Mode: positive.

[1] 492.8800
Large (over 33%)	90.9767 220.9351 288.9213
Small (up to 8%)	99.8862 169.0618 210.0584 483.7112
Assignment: Reads as inorganic or metal-containing ion. Confidence 0.80. Retention 490 s.

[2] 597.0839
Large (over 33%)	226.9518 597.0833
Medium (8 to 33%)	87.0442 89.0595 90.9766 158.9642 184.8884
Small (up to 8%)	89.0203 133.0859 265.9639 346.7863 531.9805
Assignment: Reads as inorganic or metal-containing ion. Confidence 0.80. Retention 645 s.

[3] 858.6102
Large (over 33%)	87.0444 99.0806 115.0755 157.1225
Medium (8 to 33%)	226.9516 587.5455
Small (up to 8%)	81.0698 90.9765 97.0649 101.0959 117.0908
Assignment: No confident formula. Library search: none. Retention 671 s.

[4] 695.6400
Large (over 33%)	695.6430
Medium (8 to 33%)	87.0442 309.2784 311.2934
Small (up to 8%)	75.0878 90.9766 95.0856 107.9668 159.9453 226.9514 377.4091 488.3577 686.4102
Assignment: No confident formula. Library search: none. Retention 687 s.

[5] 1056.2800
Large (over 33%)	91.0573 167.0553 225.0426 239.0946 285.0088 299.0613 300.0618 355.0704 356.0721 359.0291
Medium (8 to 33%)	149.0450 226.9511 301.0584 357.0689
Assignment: Reads as siloxane background ion. Confidence 0.95. Retention 705 s.

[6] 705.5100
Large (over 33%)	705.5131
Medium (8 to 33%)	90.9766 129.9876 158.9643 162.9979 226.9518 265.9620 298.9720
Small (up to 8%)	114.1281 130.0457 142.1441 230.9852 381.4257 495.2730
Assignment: Composition C36H74NaO11+; not identified further. This ion alone may not settle the call. Retention 710 s.

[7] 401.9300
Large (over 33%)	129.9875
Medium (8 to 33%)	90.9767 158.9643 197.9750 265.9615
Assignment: Reads as inorganic or metal-containing ion. Confidence 0.80. Retention 727 s.

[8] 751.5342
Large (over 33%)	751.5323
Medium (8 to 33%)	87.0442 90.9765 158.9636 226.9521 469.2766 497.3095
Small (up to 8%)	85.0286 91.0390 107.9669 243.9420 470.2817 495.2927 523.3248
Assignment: No confident formula. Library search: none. Retention 770 s.

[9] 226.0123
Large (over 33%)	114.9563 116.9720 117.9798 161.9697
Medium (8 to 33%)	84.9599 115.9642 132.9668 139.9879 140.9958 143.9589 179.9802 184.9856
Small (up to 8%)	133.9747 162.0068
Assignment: Reads as inorganic or metal-containing ion. Confidence 0.80. Retention 787 s.

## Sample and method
MS platform: Q Exactive
Method: positive mode
Run type: blank
Data set: Marine DOM Hawaii K-Bay Survey
Tags: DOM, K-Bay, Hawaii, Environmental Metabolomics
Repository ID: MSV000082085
